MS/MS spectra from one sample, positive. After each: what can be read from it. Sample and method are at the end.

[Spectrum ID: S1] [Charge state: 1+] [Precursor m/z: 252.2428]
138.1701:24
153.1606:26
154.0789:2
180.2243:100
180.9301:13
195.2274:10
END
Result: Composition C15H30N3+; not identified further. This scan alone may not settle the call. Some main peaks are unassigned, so the spectrum may be mixed. RT = 3994 s

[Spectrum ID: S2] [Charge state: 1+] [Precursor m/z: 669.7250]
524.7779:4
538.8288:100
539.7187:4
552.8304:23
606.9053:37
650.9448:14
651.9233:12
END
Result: Likely inorganic or metal-containing ion. This scan alone may not settle the call. RT = 4039 s

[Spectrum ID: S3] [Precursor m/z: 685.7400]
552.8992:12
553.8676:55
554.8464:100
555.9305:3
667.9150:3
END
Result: Likely inorganic or metal-containing ion. This scan alone may not settle the call. RT = 4050 s

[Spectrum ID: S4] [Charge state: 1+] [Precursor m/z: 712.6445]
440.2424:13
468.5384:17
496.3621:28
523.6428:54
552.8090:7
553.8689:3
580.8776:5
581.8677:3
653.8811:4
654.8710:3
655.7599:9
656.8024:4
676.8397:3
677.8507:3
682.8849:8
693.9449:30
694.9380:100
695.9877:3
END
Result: Composition C43H86NO6+; not identified further. This scan alone may not settle the call. Some main peaks are unassigned, so the spectrum may be mixed. RT = 4056 s

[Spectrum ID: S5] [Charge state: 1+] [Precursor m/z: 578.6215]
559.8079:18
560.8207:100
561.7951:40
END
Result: Best ion formula, uncertain: C39H80NO+. RT = 4091 s

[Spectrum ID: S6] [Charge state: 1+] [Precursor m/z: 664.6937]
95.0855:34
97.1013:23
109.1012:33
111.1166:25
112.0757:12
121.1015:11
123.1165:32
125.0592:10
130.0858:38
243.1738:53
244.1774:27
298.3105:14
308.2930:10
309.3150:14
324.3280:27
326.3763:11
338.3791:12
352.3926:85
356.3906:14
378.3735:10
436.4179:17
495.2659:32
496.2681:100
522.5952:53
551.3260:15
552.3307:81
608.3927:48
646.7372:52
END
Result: Best ion formula, uncertain: C44H90NO2+. RT = 4092 s.
Assigned peaks: 522.5952 = C36H76N+; 356.3906 = C23H50NO+; 352.3926 = C24H50N+; 338.3791 = C23H48N+; 326.3763 = C22H48N+; 324.3280 = C21H42NO+; 309.3150 = C21H41O+; 308.2930 = C20H38NO+; 298.3105 = C19H40NO+; 130.0858 = C6H12NO2+; 123.1165 = C9H15+; 121.1015 = C9H13+; 112.0757 = C6H10NO+; 111.1166 = C8H15+; 109.1012 = C8H13+; 97.1013 = C7H13+; 95.0855 = C7H11+

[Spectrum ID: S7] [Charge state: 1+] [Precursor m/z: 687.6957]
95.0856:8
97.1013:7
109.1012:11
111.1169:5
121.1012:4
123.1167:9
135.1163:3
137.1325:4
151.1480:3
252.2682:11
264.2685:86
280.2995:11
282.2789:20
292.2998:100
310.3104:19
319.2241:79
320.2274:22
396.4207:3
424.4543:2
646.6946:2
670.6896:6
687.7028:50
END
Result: Fragments with one fitting formula: 123.1167 C9H15+, 109.1012 C8H13+, 97.1013 C7H13+, 95.0856 C7H11+. No formula scored well. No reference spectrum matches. RT = 4121 s

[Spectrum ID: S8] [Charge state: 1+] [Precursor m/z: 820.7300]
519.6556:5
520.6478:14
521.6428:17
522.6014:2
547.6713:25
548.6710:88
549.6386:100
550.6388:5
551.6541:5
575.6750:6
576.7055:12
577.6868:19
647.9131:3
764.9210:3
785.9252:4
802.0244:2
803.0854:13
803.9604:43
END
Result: Best ion formula, uncertain: C51H98NO6+. This scan alone may not settle the call. RT = 4139 s

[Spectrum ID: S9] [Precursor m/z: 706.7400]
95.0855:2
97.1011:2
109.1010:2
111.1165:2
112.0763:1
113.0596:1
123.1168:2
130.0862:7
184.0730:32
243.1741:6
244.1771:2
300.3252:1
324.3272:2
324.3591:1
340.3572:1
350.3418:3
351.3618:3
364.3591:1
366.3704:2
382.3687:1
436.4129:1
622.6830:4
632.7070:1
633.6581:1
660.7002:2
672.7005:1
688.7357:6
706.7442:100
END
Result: Fragments with one fitting formula: 123.1168 C9H15+, 111.1165 C8H15+, 109.1010 C8H13+, 97.1011 C7H13+, 95.0855 C7H11+. No formula scored well. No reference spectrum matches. RT = 4169 s

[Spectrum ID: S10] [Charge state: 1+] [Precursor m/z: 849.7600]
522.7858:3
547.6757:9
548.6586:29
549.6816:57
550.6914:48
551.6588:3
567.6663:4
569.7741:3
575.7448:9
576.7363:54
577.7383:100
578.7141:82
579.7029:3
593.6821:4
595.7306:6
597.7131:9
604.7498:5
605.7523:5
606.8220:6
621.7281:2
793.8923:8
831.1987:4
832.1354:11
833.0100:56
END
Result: Best ion formula, uncertain: C52H101N2O6+. This ion alone may not settle the call. RT = 4195 s

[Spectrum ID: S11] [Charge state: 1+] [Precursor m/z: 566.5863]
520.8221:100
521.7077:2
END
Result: Composition C37H76NO2+; not identified further. This scan alone may not settle the call. Some main peaks are unassigned, so the spectrum may be mixed. RT = 4249 s

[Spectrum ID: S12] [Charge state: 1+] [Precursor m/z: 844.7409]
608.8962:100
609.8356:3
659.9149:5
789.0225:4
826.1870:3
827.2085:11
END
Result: Best ion formula, uncertain: C53H98NO6+. This scan alone may not settle the call. Some main peaks are unassigned, so the spectrum may be mixed. RT = 4258 s

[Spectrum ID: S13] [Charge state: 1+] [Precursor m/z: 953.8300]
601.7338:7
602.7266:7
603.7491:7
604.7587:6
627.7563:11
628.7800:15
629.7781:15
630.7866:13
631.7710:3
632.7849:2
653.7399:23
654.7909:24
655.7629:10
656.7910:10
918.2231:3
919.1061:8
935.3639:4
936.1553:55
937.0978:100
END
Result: Best ion formula, uncertain: C61H110NO6+. What was isolated is the M+1 isotope of that ion. RT = 4270 s

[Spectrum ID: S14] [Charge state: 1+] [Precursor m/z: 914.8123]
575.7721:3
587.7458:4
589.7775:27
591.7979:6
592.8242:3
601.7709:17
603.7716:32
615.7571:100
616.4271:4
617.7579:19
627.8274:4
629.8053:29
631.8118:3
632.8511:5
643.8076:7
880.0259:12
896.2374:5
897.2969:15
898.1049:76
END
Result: Best ion formula, uncertain: C58H108NO6+. RT = 4274 s

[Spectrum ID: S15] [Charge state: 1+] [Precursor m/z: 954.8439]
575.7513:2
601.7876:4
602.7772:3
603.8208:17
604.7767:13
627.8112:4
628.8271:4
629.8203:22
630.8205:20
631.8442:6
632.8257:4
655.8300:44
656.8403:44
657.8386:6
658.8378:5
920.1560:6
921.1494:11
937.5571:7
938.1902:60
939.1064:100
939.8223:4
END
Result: Best ion formula, uncertain: C61H112NO6+. Some main peaks are unassigned, so the spectrum may be mixed. RT = 4301 s

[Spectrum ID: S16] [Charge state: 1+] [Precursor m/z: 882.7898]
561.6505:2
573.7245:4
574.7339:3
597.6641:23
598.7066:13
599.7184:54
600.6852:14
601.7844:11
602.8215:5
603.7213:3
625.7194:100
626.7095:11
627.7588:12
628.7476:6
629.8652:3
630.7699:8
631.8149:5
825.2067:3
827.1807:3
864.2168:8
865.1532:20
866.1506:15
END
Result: Best ion formula, uncertain: C57H104NO5+. This scan alone may not settle the call. RT = 4304 s

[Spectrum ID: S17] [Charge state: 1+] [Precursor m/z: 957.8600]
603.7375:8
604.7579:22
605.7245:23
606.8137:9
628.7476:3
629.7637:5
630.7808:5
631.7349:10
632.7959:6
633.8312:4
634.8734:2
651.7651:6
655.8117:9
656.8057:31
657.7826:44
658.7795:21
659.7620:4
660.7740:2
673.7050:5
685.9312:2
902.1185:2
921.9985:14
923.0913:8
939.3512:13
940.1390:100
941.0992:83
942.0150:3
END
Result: Best ion formula, uncertain: C60H113N2O6+. This ion alone may not settle the call. Some main peaks are unassigned, so the spectrum may be mixed. RT = 4310 s

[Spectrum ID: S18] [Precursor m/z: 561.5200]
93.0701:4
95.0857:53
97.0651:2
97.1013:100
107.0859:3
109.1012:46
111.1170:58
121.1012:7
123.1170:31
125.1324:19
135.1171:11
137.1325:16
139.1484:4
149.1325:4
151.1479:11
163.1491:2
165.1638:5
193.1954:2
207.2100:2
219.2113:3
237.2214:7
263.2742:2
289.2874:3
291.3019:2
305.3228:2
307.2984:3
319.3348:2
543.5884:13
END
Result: Fragments with one fitting formula: 151.1479 C11H19+, 137.1325 C10H17+, 135.1171 C10H15+, 125.1324 C9H17+, 123.1170 C9H15+, 121.1012 C9H13+, 111.1170 C8H15+, 109.1012 C8H13+, 97.1013 C7H13+, 95.0857 C7H11+. Ranked ion formulas (unconfirmed): C37H69O3+, score 0.42. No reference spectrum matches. RT = 4318 s

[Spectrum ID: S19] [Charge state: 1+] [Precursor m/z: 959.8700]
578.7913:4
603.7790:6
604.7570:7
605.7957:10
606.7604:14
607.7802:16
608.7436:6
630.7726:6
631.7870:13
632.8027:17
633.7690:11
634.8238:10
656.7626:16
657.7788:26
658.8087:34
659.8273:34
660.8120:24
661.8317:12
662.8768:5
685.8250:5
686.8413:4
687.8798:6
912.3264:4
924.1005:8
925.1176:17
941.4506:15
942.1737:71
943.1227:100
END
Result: Best ion formula, uncertain: C60H115N2O6+. This ion alone may not settle the call. RT = 4343 s

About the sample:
Source: Homo sapiens
MS platform: LTQ Orbitrap Velos
Material: primary human airway epithelial cells
Time: 36 h
Treatment: icMERS-CoV infection
Method: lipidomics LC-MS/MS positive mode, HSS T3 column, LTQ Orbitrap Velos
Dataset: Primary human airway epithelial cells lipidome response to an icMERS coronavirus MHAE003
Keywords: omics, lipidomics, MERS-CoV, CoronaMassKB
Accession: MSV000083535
